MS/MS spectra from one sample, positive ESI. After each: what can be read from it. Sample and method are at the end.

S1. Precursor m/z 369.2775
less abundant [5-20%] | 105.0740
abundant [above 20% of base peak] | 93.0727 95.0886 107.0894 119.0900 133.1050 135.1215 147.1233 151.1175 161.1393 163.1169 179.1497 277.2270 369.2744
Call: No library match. Formula: undetermined. Fragments with one fitting formula: 161.1393 C6H17N4O+. Retention 6.3 min.

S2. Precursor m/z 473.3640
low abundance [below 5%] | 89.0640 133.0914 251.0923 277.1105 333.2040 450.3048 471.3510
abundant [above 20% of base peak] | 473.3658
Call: Best ion formula, uncertain: C30H49O4+. Retention 7.4 min.

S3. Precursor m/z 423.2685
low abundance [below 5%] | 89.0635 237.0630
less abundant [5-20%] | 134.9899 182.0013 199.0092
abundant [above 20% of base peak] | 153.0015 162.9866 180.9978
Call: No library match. Ranked ion formulas (unconfirmed): C23H39N2O3S+, score 0.16. Retention 7.5 min.

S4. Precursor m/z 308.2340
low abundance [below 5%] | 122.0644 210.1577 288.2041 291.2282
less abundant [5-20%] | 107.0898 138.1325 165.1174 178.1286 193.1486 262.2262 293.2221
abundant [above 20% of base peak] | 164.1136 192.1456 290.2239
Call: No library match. Formula: undetermined. Neutral losses: H2O to 290.2239, CH2O2 to 262.2262. Retention 6.3 min.

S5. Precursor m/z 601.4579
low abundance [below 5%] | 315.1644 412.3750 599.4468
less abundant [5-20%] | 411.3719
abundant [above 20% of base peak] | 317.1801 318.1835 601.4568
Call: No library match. Ranked ion formulas (unconfirmed): C36H61N2O5+, score 0.11. Retention 10.1 min.

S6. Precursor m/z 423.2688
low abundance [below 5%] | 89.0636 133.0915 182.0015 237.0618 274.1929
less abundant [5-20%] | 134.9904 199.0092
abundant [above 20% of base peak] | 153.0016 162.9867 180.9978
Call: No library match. Ranked ion formulas (unconfirmed): C23H39N2O3S+, score 0.15. Retention 7.5 min.

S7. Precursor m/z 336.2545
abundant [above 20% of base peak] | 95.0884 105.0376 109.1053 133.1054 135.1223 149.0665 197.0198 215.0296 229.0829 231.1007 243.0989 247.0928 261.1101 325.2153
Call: Best ion formula, uncertain: C20H34NO3+. Much of the strong signal is not assigned to this ion. Retention 6.2 min.

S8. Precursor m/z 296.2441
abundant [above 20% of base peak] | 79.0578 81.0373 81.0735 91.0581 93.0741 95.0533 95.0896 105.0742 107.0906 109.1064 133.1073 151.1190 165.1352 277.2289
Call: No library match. Formula: undetermined. Retention 6.8 min.

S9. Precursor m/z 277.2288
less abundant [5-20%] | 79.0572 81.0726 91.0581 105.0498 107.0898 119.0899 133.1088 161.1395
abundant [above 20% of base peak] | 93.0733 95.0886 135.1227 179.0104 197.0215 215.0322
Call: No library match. Formula: undetermined. Retention 6.7 min.

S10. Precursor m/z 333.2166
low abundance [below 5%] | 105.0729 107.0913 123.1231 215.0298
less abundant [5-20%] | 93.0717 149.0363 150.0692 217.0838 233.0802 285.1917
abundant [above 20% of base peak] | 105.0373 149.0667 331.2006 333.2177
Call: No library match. Formula: undetermined. Fragments with one fitting formula: 93.0717 C7H9+. Retention 6.4 min.

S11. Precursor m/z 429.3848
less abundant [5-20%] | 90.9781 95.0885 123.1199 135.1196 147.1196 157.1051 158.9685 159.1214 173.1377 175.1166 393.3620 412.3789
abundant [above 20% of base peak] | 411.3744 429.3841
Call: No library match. Formula: undetermined. Neutral losses: H2O to 411.3744, 2 H2O to 393.3620. Retention 9.4 min.

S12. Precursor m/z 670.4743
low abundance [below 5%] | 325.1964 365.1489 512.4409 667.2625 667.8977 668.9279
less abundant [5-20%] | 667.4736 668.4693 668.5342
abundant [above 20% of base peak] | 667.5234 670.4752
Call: Best ion formula, uncertain: C35H70NNaO7P+. This ion alone may not settle the call. Retention 8.7 min.

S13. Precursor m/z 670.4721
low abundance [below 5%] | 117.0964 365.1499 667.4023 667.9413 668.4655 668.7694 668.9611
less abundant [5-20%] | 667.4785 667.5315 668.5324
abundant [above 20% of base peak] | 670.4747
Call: Best ion formula, uncertain: C35H70NNaO7P+. This ion alone may not settle the call. Retention 8.7 min.

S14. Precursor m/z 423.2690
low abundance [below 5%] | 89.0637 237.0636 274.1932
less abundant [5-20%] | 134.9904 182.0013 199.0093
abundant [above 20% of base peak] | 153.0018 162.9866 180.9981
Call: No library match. Ranked ion formulas (unconfirmed): C23H39N2O3S+, score 0.15. Retention 7.4 min.

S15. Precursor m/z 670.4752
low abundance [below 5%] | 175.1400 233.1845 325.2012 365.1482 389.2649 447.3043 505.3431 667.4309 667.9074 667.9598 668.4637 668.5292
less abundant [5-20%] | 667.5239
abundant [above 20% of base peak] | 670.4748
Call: Best ion formula, uncertain: C35H70NNaO7P+. This ion alone may not settle the call. Retention 8.8 min.

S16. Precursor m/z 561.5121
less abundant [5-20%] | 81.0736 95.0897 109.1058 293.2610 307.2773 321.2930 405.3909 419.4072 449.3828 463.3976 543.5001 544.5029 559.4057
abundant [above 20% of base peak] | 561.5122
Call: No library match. Formula: undetermined. Neutral losses: H2O to 543.5001. Retention 6.8 min.

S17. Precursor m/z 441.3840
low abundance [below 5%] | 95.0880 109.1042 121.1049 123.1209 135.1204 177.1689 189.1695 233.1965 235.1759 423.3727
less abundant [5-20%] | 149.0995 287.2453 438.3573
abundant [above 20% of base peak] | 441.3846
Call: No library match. Formula: undetermined. Neutral losses: H2O to 423.3727. Retention 8.9 min.

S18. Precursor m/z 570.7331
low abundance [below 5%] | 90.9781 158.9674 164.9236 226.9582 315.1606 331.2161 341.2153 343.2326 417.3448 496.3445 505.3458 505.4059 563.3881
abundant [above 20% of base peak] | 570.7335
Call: Likely inorganic or metal-containing ion. This scan alone may not settle the call. Retention 10.1 min.

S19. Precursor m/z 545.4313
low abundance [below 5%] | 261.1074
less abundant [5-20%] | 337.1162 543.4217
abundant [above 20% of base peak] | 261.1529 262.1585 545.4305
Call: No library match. Ranked ion formulas (unconfirmed): C33H57N2O4+, score 0.14. Retention 9.8 min.

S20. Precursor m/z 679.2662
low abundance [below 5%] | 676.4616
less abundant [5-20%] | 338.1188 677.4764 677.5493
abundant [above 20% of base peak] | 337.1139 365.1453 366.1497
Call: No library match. Ranked ion formulas (unconfirmed): C33H43O15+, score 0.10. Retention 9.4 min.

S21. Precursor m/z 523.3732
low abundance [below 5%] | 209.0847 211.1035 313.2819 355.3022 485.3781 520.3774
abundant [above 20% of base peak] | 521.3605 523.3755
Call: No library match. Ranked ion formulas (unconfirmed): C29H51N2O6+, score 0.16. Retention 8.6 min.

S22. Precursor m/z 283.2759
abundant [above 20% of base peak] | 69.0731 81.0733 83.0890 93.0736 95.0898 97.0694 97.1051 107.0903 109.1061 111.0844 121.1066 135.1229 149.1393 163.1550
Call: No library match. Formula: undetermined. Retention 7.2 min.

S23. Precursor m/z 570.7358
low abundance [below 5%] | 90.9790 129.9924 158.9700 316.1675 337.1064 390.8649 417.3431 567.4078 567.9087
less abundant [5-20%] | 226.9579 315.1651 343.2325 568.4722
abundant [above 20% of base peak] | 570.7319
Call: Likely inorganic or metal-containing ion. This scan alone may not settle the call. Retention 10.0 min.

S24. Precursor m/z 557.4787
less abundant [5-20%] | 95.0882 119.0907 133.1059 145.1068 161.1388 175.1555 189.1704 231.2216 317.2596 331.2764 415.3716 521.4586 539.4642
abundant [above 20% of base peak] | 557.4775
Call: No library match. Ranked ion formulas (unconfirmed): C34H61N4O2+, score 0.21. Neutral losses: H2O to 539.4642, 2 H2O to 521.4586. Retention 6.5 min.

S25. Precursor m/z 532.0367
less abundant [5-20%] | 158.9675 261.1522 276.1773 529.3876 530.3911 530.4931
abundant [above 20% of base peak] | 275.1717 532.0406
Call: Likely inorganic or metal-containing ion. This scan alone may not settle the call. Retention 9.6 min.

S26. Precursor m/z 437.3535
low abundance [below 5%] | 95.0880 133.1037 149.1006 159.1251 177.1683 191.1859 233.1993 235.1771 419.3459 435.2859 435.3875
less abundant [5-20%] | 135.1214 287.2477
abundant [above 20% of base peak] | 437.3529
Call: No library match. Formula: undetermined. Neutral losses: H2O to 419.3459. Retention 8.9 min.

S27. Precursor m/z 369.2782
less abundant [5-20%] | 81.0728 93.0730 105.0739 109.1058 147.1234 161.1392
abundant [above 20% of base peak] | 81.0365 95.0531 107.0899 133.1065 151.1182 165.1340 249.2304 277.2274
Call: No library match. Formula: undetermined. Fragments with one fitting formula: 161.1392 C6H17N4O+, 147.1234 C5H15N4O+. Retention 6.4 min.

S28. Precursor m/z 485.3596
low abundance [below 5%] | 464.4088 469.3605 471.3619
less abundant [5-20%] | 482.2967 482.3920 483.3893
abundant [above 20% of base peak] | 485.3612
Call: Best ion formula, uncertain: C29H50NaO4+. This ion alone may not settle the call. Retention 8.2 min.

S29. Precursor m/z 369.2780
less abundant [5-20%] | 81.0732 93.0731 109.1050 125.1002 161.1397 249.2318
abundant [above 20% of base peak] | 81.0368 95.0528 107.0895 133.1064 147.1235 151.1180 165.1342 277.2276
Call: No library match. Formula: undetermined. Fragments with one fitting formula: 161.1397 C6H17N4O+, 147.1235 C5H15N4O+. Retention 6.4 min.

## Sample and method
Sample origin: Homo sapiens
Acquired on: impact
Study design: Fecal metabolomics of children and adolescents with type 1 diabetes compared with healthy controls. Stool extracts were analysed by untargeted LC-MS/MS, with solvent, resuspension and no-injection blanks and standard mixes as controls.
Sample: material: feces; method: C18 reverse phase, positive ESI, Bruker Maxis Impact; extract: methanol-water (1:1); clinical group: type 1 diabetes
Study: SEED Grants - - Fecal
